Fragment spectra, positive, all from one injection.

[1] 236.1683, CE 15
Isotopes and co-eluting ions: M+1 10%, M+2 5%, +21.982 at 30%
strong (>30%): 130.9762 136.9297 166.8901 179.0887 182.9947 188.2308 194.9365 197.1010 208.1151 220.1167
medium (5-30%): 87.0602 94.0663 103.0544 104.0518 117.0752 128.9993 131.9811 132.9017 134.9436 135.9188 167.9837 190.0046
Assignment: Unassigned. Eluted at 113 s.

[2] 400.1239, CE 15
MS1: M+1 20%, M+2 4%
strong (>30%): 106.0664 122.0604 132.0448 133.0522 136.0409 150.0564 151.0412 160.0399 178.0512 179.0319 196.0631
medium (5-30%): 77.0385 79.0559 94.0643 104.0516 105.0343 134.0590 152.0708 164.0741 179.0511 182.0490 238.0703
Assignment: Ion formula C17H22NO10+; adduct and structure open. Eluted at 116 s.
Structure candidates, most likely first: CC(=O)NC1C(O)C=C(C(=O)O)OC1C(OC(C)=O)C(COC(C)=O)OC(C)=O as [M+H-H2O]+ 30%; CC(=O)OCC(OC(C)=O)C(OC(C)=O)C1OC(C(=O)O)=CC2OC(C)=NC21 as [M+H]+ 23%; CC(=O)NC1C(C(=O)CC(=O)O)OC(COC(C)=O)C(OC(C)=O)C1OC(C)=O as [M+H-H2O]+ 3%; not listed 44%

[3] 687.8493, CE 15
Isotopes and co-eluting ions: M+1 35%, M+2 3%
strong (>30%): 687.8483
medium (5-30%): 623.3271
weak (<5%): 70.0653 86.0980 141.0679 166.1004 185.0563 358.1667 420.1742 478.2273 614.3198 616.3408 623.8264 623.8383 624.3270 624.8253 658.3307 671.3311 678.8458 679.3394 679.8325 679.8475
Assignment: Neutral losses: CH2O2 + H2O to 623.8383. Eluted at 117 s.

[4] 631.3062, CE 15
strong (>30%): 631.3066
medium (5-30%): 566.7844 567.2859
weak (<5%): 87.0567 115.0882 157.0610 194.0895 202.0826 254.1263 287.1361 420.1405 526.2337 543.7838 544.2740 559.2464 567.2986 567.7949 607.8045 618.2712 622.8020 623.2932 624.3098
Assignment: Reads as multiply charged ion. Another ion of the same compound would help confirm this. The spectrum may be mixed. Eluted at 118 s.

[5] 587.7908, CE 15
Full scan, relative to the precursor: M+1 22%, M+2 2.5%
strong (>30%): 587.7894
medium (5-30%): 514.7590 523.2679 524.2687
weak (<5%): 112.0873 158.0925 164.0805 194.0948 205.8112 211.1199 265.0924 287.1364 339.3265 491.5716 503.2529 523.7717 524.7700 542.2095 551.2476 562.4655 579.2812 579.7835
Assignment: Reads as multiply charged ion. Another ion of the same compound would help confirm this. Eluted at 119 s.

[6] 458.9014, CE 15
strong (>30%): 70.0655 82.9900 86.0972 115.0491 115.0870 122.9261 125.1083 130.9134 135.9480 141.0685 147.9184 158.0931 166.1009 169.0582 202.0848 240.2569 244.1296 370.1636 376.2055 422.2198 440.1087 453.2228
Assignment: Reads as multiply charged ion. Another ion of the same compound would help confirm this. The spectrum may be mixed. Eluted at 122 s.

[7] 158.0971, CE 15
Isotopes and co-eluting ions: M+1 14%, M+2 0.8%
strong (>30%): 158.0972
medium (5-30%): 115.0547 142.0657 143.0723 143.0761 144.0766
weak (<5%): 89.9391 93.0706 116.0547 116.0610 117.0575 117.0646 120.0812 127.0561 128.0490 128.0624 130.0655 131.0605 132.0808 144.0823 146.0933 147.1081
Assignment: Best ion formula, uncertain: C11H12N+. The call may need more than this one scan. Eluted at 128 s.

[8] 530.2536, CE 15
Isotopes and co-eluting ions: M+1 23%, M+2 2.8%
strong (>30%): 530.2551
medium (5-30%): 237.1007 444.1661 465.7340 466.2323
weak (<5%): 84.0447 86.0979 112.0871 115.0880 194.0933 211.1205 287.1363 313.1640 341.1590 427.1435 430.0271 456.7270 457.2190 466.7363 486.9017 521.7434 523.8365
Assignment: Not annotated. Eluted at 131 s.

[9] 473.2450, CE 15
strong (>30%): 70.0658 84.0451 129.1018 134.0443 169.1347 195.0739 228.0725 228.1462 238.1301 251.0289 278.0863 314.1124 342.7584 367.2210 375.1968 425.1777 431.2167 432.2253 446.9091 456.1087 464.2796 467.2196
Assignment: Unknown. The spectrum may be mixed. Eluted at 137 s.

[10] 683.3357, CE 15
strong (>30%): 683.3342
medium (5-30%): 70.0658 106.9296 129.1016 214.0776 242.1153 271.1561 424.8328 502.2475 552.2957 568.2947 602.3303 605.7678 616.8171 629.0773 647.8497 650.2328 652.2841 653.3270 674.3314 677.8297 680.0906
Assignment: No confident match or formula. The spectrum may be mixed. Eluted at 137 s.

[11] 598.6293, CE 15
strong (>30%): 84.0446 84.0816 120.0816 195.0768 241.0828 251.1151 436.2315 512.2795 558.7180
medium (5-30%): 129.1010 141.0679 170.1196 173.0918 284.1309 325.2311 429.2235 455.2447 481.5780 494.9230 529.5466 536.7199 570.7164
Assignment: Unassigned. The spectrum may be mixed. Eluted at 138 s.

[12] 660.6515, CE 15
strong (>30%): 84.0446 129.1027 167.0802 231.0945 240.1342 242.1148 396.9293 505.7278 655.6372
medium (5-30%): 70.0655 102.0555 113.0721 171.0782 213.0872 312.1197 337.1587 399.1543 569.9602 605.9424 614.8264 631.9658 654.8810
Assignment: Unknown. The spectrum may be mixed. Eluted at 139 s.

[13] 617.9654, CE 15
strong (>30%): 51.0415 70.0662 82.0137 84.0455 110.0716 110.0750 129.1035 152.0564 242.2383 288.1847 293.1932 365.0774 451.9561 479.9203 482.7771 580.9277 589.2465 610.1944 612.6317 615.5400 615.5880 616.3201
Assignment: No confident match or formula. The spectrum may be mixed. Eluted at 140 s.

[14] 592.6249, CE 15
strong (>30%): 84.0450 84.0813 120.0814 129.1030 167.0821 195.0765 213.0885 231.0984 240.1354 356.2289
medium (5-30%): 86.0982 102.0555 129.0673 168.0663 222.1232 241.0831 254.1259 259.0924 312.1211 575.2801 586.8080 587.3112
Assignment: No confident match or formula. The spectrum may be mixed. Eluted at 142 s.

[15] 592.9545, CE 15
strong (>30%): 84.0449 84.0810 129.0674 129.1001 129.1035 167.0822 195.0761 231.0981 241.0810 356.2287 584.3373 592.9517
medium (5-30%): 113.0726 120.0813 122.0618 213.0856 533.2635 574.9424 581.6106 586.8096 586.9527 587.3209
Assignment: Unknown. The spectrum may be mixed. Eluted at 145 s.

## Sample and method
Acquired on: Waters SYNAPT G2-S
